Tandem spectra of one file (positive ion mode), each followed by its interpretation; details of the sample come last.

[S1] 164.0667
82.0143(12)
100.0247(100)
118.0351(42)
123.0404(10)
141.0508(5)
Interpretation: Reads as magnesium adduct ion (MgC6H10N3O+). Eluted at 33 s.

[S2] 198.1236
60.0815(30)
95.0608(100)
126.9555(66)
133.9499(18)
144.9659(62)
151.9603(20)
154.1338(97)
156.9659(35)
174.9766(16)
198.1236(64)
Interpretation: C9H16N3O2+; most likely C9H15N3O2 as [M+H]+. No structure assigned. Eluted at 38 s.

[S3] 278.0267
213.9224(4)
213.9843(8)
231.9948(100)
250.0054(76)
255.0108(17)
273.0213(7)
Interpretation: Reads as metal adduct ion. Eluted at 35 s.

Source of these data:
Source given for the study: environmental samples
Preparation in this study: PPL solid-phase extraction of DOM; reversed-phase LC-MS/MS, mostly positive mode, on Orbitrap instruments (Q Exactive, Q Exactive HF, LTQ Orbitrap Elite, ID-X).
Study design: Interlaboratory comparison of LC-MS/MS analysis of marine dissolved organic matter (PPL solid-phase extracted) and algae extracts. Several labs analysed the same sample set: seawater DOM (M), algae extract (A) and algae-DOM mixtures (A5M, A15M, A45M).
Material: algae extract
Extract: PPL solid-phase extraction
Method: laboratory 8
Study: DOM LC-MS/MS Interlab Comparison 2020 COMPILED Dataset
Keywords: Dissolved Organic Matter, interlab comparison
